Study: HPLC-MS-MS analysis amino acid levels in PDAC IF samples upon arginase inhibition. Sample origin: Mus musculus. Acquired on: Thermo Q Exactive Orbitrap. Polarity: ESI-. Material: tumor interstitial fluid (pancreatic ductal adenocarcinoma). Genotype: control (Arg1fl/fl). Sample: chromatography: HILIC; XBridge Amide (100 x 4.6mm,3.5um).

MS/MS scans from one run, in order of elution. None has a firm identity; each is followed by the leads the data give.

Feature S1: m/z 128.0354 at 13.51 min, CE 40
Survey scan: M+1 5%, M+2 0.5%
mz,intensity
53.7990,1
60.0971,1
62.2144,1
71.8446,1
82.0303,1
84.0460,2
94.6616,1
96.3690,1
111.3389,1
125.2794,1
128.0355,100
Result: The ion is C5H6NO3-.

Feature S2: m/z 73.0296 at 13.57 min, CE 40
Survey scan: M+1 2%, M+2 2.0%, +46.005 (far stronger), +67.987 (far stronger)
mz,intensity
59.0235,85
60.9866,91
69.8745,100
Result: Tentative composition C3H5O2-. May be an in-source fragment. Much of the strong signal is not assigned to this ion.

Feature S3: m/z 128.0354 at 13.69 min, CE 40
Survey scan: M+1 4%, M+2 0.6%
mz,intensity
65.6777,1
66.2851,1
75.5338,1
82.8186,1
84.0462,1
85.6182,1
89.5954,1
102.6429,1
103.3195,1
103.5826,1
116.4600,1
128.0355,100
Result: The ion is C5H6NO3-. A better scan would help confirm this.

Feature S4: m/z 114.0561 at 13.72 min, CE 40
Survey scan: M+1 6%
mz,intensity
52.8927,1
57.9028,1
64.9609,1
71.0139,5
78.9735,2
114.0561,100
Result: Ion C5H8NO2-, likely [M-H]- of C5H9NO2; structure open.

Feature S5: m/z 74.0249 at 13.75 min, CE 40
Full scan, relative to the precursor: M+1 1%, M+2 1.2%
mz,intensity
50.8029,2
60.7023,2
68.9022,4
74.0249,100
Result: Tentative composition C2H4NO2-. May be an in-source fragment.

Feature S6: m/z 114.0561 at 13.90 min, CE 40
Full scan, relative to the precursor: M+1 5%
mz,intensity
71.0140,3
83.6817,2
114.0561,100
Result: Ion C5H8NO2-, likely [M-H]- of C5H9NO2; structure open. A better scan would help confirm this.
Peak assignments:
- 114.0561: precursor
- 71.0140: C3H3O2- (C2H5N lost)

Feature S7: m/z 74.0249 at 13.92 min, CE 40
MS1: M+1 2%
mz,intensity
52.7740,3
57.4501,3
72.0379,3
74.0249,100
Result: The ion is C2H4NO2-. May be an in-source fragment.

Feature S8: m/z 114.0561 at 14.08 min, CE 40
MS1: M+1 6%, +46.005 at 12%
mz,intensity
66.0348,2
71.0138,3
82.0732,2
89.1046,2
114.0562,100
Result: Ion C5H8NO2-, likely [M-H]- of C5H9NO2; structure open.
Peak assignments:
- 114.0562: precursor
- 71.0138: C3H3O2- (C2H5N lost)
- 66.0348: C4H4N- (CH4O2 lost)

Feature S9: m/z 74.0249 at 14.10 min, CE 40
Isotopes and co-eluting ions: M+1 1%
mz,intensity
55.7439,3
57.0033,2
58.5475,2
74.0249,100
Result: Tentative composition C2H4NO2-. May be an in-source fragment.

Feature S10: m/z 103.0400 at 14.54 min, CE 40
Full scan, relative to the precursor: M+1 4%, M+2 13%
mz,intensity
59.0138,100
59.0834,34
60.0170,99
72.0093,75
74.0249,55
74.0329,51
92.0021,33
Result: Ion C4H7O3-, likely [M-H]- of C4H8O3; structure open. Much of the strong signal is not assigned to this ion.

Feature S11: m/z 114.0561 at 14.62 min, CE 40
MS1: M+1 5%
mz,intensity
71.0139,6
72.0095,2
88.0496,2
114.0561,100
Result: Ion C5H8NO2-, likely [M-H]- of C5H9NO2; structure open.
Peak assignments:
- 114.0561: precursor
- 72.0095: C2H2NO2- (C3H6 lost)
- 71.0139: C3H3O2- (C2H5N lost)

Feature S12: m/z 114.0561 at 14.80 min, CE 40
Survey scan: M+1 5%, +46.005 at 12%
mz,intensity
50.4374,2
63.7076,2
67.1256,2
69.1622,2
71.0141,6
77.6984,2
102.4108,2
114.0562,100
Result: The ion is C5H8NO2-. A better scan would help confirm this.

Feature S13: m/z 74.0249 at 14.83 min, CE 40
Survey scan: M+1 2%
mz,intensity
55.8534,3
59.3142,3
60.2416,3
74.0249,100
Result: Tentative composition C2H4NO2-. May be an in-source fragment.

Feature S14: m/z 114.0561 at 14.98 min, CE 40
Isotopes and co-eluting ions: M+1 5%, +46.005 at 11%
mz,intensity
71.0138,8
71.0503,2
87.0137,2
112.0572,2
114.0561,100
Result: Ion C5H8NO2-, likely [M-H]- of C5H9NO2; structure open.
Peak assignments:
- 114.0561: precursor
- 71.0503: C4H7O- (HNCO lost)
- 71.0138: C3H3O2- (C2H5N lost)
